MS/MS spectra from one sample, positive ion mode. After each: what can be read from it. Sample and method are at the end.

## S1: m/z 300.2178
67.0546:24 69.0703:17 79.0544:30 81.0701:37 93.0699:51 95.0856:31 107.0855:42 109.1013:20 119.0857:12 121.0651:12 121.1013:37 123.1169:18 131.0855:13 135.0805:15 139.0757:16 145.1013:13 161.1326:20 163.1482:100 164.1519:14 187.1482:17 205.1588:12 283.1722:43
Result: Ion C16H30NO4+, likely [M+NH4]+ of C16H26O4; structure open. A better scan would help confirm this. Retention time: 252 s.
Fragment ions: m/z 67.0546 C5H7+; m/z 69.0703 C5H9+; m/z 79.0544 C6H7+; m/z 81.0701 C6H9+; m/z 93.0699 C7H9+; m/z 95.0856 C7H11+; m/z 107.0855 C8H11+ (loss of C8H19NO4); m/z 109.1013 C8H13+ (loss of C8H17NO4); m/z 119.0857 C9H11+ (loss of C7H19NO4); m/z 121.0651 C8H9O+ (loss of C8H21NO3); m/z 123.1169 C9H15+ (loss of C7H15NO4); m/z 131.0855 C10H11+ (loss of C6H19NO4); m/z 135.0805 C9H11O+ (loss of C7H19NO3); m/z 139.0757 C8H11O2+ (loss of C8H19NO2); m/z 161.1326 C12H17+ (loss of C4H13NO4); m/z 163.1482 C12H19+ (loss of C4H11NO4); m/z 187.1482 C14H19+ (loss of C2H11NO4); m/z 205.1588 C14H21O+ (loss of C2H9NO3)

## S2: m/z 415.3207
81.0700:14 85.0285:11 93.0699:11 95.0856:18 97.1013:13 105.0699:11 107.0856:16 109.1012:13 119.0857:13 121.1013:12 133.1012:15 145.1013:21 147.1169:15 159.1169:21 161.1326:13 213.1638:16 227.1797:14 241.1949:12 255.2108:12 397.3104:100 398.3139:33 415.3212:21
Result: Likely trihydroxycholestanoic acid, CC(CCCC(C)C1CCC2C3C(O)CC4CC(O)CCC4(C)C3CC(O)C12C)C(=O)O or a close isomer (C27H46O5, [M+H-2H2O]+). Likely class: Steroids and steroid derivatives. Retention time: 261 s.
Fragment ions: m/z 81.0700 C6H9+; m/z 85.0285 C4H5O2+; m/z 93.0699 C7H9+; m/z 95.0856 C7H11+; m/z 97.1013 C7H13+; m/z 105.0699 C8H9+; m/z 107.0856 C8H11+; m/z 109.1012 C8H13+; m/z 119.0857 C9H11+; m/z 147.1169 C11H15+; m/z 159.1169 C12H15+; m/z 161.1326 C12H17+; m/z 213.1638 C16H21+; m/z 227.1797 C17H23+ (loss of C10H20O3); m/z 241.1949 C18H25+ (loss of C9H18O3); m/z 255.2108 C19H27+ (loss of C8H16O3); m/z 397.3104 C27H41O2+ (loss of H2O); m/z 415.3212 C27H43O3+ precursor
Chance of each structure for C27H46O5 [M+H-2H2O]+: trihydroxycholestanoic acid, CC(CCCC(C)C1CCC2C3C(O)CC4CC(O)CCC4(C)C3CC(O)C12C)C(=O)O, p=0.21; CC(CCCC(C)C1CC(O)C2C3C(O)CC4CC(O)CCC4(C)C3CCC12C)C(=O)O, p=0.06; CCC1C(O)C2C(CC(O)C3(C)C(C(C)CC(C)C(=O)O)CCC23)C2(C)CCC(O)CC12, p=0.04; none of these, p=0.69

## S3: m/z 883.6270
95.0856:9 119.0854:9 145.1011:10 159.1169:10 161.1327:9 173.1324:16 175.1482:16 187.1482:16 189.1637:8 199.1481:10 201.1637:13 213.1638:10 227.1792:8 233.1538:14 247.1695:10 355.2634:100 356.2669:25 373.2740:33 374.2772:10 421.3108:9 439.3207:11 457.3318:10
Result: A weak lead: CAR 17:2;O2, C24H43NO6, [2M+H]+. Another ion of the same compound would help confirm this. Retention time: 259 s.
Fragment ions: m/z 95.0856 C7H11+; m/z 119.0854 C9H11+; m/z 159.1169 C12H15+; m/z 161.1327 C12H17+; m/z 173.1324 C13H17+; m/z 175.1482 C13H19+; m/z 187.1482 C14H19+; m/z 189.1637 C14H21+; m/z 199.1481 C15H19+; m/z 201.1637 C15H21+; m/z 213.1638 C16H21+; m/z 227.1792 C17H23+; m/z 233.1538 C15H21O2+; m/z 247.1695 C16H23O2+; m/z 355.2634 C24H35O2+; m/z 373.2740 C24H37O3+; m/z 421.3108 C29H41O2+; m/z 439.3207 C29H43O3+; m/z 457.3318 C29H45O4+

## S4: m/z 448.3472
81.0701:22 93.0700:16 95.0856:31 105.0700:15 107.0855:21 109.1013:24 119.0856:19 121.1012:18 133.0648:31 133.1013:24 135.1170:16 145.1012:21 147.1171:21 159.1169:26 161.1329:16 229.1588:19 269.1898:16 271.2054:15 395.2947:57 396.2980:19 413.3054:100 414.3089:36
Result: By mass alone: 161.1329 C12H17+, 159.1169 C12H15+, 147.1171 C11H15+, 135.1170 C10H15+, 119.0856 C9H11+, 109.1013 C8H13+, 107.0855 C8H11+, 105.0700 C8H9+, 95.0856 C7H11+, 93.0700 C7H9+, 81.0701 C6H9+. No formula scored well. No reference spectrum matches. Retention time: 253 s.

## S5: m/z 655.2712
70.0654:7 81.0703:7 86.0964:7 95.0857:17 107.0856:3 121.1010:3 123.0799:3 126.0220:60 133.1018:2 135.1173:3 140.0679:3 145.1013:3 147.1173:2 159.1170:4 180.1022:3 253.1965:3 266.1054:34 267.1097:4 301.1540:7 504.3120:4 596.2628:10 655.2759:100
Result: By mass alone: 159.1170 C12H15+, 107.0856 C8H11+, 95.0857 C7H11+, 86.0964 C5H12N+, 81.0703 C6H9+, 70.0654 C4H8N+. No formula scored well. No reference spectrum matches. Retention time: 250 s.

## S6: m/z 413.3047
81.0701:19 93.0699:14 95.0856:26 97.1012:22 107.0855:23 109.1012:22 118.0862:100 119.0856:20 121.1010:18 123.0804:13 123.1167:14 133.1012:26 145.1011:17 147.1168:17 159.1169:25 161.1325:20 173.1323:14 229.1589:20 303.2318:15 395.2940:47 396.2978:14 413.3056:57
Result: The ion is C27H41O3+. Likely class: Steroids and steroid derivatives. Retention time: 254 s.
Fragment ions: m/z 81.0701 C6H9+; m/z 93.0699 C7H9+; m/z 95.0856 C7H11+; m/z 97.1012 C7H13+; m/z 107.0855 C8H11+; m/z 109.1012 C8H13+; m/z 119.0856 C9H11+; m/z 123.0804 C8H11O+; m/z 123.1167 C9H15+; m/z 147.1168 C11H15+; m/z 159.1169 C12H15+; m/z 161.1325 C12H17+; m/z 173.1323 C13H17+; m/z 229.1589 C16H21O+ (loss of C11H20O2); m/z 303.2318 C20H31O2+ (loss of C7H10O); m/z 395.2940 C27H39O2+ (loss of H2O); m/z 413.3056 C27H41O3+ precursor
Chance of each structure for C27H40O3 [M+H]+: Calcipotriol, C=C1C(=CC=C2CCCC3(C)C2CCC3C(C)C=CC(O)C2CC2)CC(O)CC1O, p=0.10; none of these, p=0.90

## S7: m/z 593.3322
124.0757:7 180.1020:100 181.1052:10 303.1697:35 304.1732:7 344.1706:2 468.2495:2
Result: Tentatively Urobilinogen, CCC1=C(C)C(Cc2[nH]c(Cc3[nH]c(CC4NC(=O)C(C)=C4CC)c(C)c3CCC(=O)O)c(CCC(=O)O)c2C)NC1=O (C33H44N4O6, [M+H]+). Likely class: Tetrapyrroles and derivatives. Retention time: 257 s.
Fragment ions: m/z 124.0757 C7H10NO+; m/z 180.1020 C10H14NO2+; m/z 303.1697 C17H23N2O3+
Chance of each structure for C33H44N4O6 [M+H]+: Urobilinogen, CCC1=C(C)C(Cc2[nH]c(Cc3[nH]c(CC4NC(=O)C(C)=C4CC)c(C)c3CCC(=O)O)c(CCC(=O)O)c2C)NC1=O, p=0.65; CCC1=C(C)C(Cc2[nH]c(Cc3[nH]c(CC4NC(=O)C(CC)=C4C)c(C)c3CCC(=O)O)c(CCC(=O)O)c2C)NC1=O, p=0.06; none of these, p=0.29

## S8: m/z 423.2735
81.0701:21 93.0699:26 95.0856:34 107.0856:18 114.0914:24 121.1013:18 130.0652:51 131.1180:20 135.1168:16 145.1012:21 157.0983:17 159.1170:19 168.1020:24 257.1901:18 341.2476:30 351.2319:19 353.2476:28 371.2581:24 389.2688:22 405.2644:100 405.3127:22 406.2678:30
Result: Neutral losses: H2O to 405.2644. By mass alone: 159.1170 C12H15+, 135.1168 C10H15+, 130.0652 C9H8N+, 107.0856 C8H11+, 95.0856 C7H11+, 93.0699 C7H9+, 81.0701 C6H9+. No formula scored well. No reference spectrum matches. Retention time: 254 s.

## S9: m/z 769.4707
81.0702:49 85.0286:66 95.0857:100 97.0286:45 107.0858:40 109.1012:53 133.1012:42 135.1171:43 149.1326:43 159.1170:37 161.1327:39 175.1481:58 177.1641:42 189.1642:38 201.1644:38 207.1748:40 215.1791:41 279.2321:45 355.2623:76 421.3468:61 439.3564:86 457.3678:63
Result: By mass alone: 161.1327 C12H17+, 159.1170 C12H15+, 149.1326 C11H17+, 135.1171 C10H15+, 109.1012 C8H13+, 107.0858 C8H11+, 95.0857 C7H11+, 85.0286 C4H5O2+, 81.0702 C6H9+. No formula scored well. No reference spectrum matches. Retention time: 250 s.

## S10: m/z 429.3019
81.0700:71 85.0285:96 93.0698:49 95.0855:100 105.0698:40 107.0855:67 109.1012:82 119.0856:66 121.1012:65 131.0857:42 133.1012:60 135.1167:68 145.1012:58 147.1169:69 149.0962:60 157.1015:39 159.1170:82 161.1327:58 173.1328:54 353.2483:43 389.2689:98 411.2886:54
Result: Tentative composition C27H41O4+. A better scan would help confirm this. Retention time: 255 s.
Fragment ions: m/z 81.0700 C6H9+; m/z 85.0285 C4H5O2+; m/z 93.0698 C7H9+; m/z 95.0855 C7H11+; m/z 105.0698 C8H9+; m/z 107.0855 C8H11+; m/z 109.1012 C8H13+; m/z 119.0856 C9H11+; m/z 131.0857 C10H11+; m/z 135.1167 C10H15+; m/z 147.1169 C11H15+; m/z 149.0962 C10H13O+; m/z 157.1015 C12H13+; m/z 159.1170 C12H15+; m/z 161.1327 C12H17+; m/z 173.1328 C13H17+; m/z 353.2483 C24H33O2+ (loss of C3H8O2); m/z 389.2689 C24H37O4+ (loss of C3H4); m/z 411.2886 C27H39O3+ (loss of H2O)

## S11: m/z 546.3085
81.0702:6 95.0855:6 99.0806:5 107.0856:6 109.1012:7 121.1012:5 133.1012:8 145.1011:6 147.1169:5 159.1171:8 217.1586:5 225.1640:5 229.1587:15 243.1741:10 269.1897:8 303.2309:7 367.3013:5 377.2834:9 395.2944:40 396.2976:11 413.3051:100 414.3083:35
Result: Tentative composition C27H48NO8S+. Retention time: 254 s.

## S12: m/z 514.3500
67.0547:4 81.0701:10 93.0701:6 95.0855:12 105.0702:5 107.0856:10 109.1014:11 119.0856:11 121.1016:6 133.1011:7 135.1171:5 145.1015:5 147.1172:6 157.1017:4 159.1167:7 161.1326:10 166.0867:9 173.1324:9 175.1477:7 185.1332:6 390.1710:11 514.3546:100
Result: Tentative composition C31H48NO5+. Retention time: 261 s.
Fragment ions: m/z 67.0547 C5H7+; m/z 81.0701 C6H9+; m/z 93.0701 C7H9+; m/z 95.0855 C7H11+; m/z 105.0702 C8H9+; m/z 107.0856 C8H11+; m/z 109.1014 C8H13+; m/z 119.0856 C9H11+; m/z 135.1171 C10H15+; m/z 147.1172 C11H15+; m/z 157.1017 C12H13+; m/z 159.1167 C12H15+; m/z 161.1326 C12H17+; m/z 166.0867 C9H12NO2+; m/z 173.1324 C13H17+; m/z 175.1477 C13H19+; m/z 185.1332 C14H17+; m/z 514.3546 C31H48NO5+ precursor

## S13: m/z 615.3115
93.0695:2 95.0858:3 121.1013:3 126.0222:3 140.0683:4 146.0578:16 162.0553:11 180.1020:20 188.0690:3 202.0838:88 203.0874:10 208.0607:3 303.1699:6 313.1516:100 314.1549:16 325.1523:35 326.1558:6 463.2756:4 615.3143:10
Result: [M+Na]+ of C33H44N4O6, probably Urobilinogen, CCC1=C(C)C(Cc2[nH]c(Cc3[nH]c(CC4NC(=O)C(C)=C4CC)c(C)c3CCC(=O)O)c(CCC(=O)O)c2C)NC1=O. Likely class: Tetrapyrroles and derivatives. Retention time: 256 s.
Fragment ions: m/z 140.0683 C5H11NNaO2+; m/z 146.0578 C7H9NNaO+; m/z 162.0553 C9H8NO2+; m/z 180.1020 C10H14NO2+; m/z 202.0838 C10H13NNaO2+; m/z 615.3143 C33H44N4NaO6+ precursor
Chance of each structure for C33H44N4O6 [M+Na]+: Urobilinogen, CCC1=C(C)C(Cc2[nH]c(Cc3[nH]c(CC4NC(=O)C(C)=C4CC)c(C)c3CCC(=O)O)c(CCC(=O)O)c2C)NC1=O, p=0.71; CCC1=C(C)C(Cc2[nH]c(Cc3[nH]c(CC4NC(=O)C(CC)=C4C)c(C)c3CCC(=O)O)c(CCC(=O)O)c2C)NC1=O, p=0.08; none of these, p=0.21

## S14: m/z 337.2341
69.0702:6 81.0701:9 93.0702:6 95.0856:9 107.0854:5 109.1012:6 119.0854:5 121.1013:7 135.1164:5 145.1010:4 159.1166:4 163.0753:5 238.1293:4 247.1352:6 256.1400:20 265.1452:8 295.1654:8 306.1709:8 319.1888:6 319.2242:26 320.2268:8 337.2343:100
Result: Ion C18H34NaO4+, likely [M+Na]+ of C18H34O4; structure open. Retention time: 253 s.
Fragment ions: m/z 69.0702 C5H9+; m/z 81.0701 C6H9+; m/z 93.0702 C7H9+; m/z 95.0856 C7H11+; m/z 107.0854 C8H11+; m/z 109.1012 C8H13+; m/z 119.0854 C9H11+; m/z 135.1164 C10H15+; m/z 159.1166 C12H15+ (loss of C6H19NaO4); m/z 319.2242 C18H32NaO3+ (loss of H2O); m/z 337.2343 C18H34NaO4+ precursor

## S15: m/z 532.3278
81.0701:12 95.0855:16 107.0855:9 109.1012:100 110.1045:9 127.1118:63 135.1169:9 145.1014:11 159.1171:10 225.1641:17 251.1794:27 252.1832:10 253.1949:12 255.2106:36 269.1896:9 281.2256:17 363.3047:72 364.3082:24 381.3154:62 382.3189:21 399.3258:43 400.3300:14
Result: Tentative composition C27H50NO7S+. Retention time: 260 s.
Fragment ions: m/z 81.0701 C6H9+; m/z 95.0855 C7H11+; m/z 107.0855 C8H11+; m/z 109.1012 C8H13+; m/z 127.1118 C8H15O+; m/z 135.1169 C10H15+; m/z 159.1171 C12H15+; m/z 225.1641 C17H21+; m/z 251.1794 C19H23+; m/z 253.1949 C19H25+; m/z 255.2106 C19H27+; m/z 269.1896 C19H25O+; m/z 281.2256 C21H29+

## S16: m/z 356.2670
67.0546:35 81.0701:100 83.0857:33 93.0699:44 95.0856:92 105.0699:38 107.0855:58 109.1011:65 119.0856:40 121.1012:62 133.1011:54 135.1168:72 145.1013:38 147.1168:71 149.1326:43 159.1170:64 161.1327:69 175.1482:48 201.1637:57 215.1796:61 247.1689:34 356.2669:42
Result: Tentative composition C24H35O2+. The selected precursor is its M+1 isotope peak. Retention time: 253 s.

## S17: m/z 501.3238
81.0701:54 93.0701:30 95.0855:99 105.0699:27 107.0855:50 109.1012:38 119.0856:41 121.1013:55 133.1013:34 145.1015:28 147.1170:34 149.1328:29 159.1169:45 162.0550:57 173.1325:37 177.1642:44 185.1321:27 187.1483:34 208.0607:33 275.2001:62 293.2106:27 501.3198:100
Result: The ion is C30H45O6+. A better scan would help confirm this. Retention time: 254 s.
Fragment ions: m/z 81.0701 C6H9+; m/z 93.0701 C7H9+; m/z 95.0855 C7H11+; m/z 105.0699 C8H9+; m/z 107.0855 C8H11+; m/z 109.1012 C8H13+; m/z 119.0856 C9H11+; m/z 147.1170 C11H15+; m/z 149.1328 C11H17+; m/z 159.1169 C12H15+; m/z 173.1325 C13H17+; m/z 177.1642 C13H21+; m/z 185.1321 C14H17+; m/z 187.1483 C14H19+; m/z 275.2001 C18H27O2+; m/z 293.2106 C18H29O3+; m/z 501.3198 C30H45O6+ precursor

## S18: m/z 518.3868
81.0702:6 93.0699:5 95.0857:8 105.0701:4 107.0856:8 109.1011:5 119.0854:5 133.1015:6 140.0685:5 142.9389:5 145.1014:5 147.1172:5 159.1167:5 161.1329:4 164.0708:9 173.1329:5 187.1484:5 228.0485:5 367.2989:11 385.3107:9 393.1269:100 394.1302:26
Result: By mass alone: 173.1329 C13H17+, 159.1167 C12H15+, 119.0854 C9H11+, 109.1011 C8H13+, 107.0856 C8H11+, 95.0857 C7H11+, 93.0699 C7H9+, 81.0702 C6H9+. No formula scored well. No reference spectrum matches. Retention time: 256 s.

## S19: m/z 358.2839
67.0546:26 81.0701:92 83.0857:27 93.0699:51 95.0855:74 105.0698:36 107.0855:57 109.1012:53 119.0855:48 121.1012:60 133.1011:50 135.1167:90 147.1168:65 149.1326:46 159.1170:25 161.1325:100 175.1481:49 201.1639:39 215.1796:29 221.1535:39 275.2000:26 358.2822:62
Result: By mass alone: 161.1325 C12H17+, 159.1170 C12H15+, 149.1326 C11H17+, 147.1168 C11H15+, 135.1167 C10H15+, 119.0855 C9H11+, 109.1012 C8H13+, 107.0855 C8H11+, 105.0698 C8H9+, 95.0855 C7H11+, 93.0699 C7H9+, 83.0857 C6H11+, 81.0701 C6H9+, 67.0546 C5H7+. Tentative formulas, best first: C22H36N3O+, score 0.27. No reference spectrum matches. Retention time: 261 s.

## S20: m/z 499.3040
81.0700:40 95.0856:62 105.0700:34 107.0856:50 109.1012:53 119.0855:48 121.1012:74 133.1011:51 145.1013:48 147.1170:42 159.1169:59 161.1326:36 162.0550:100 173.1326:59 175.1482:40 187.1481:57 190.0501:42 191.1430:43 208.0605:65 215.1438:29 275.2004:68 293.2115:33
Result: By mass alone: 173.1326 C13H17+, 161.1326 C12H17+, 159.1169 C12H15+, 147.1170 C11H15+, 119.0855 C9H11+, 109.1012 C8H13+, 107.0856 C8H11+, 105.0700 C8H9+, 95.0856 C7H11+, 81.0700 C6H9+. No formula scored well. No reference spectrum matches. Retention time: 260 s.

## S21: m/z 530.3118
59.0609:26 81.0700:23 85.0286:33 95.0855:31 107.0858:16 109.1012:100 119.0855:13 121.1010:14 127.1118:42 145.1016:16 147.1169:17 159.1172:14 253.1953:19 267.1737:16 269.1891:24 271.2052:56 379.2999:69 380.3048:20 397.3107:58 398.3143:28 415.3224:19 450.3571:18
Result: Neutral losses: SO3 to 450.3571. By mass alone: 159.1172 C12H15+, 147.1169 C11H15+, 119.0855 C9H11+, 109.1012 C8H13+, 107.0858 C8H11+, 95.0855 C7H11+, 85.0286 C4H5O2+, 81.0700 C6H9+, 59.0609 C2H7N2+. No formula scored well. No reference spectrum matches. Retention time: 257 s.

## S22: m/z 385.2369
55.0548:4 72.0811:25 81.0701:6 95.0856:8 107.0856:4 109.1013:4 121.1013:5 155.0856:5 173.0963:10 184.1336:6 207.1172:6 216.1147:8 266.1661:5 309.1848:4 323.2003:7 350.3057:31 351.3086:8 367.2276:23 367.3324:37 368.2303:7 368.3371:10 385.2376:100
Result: Neutral losses: H2O to 367.2276. By mass alone: 155.0856 C12H11+, 109.1013 C8H13+, 107.0856 C8H11+, 95.0856 C7H11+, 81.0701 C6H9+, 72.0811 C4H10N+, 55.0548 C4H7+. No formula scored well. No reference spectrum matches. Retention time: 253 s.

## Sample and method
Organism or sample type: Mus musculus
Acquired on: Q Exactive
Study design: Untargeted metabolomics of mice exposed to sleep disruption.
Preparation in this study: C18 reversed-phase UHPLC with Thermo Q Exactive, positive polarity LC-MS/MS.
Sample: treatment: sleep disruption (group not specified); method: C18 reversed-phase UHPLC, positive mode, Q Exactive; strain: C57BL/6N
Title: ONR MouseStudy
Repository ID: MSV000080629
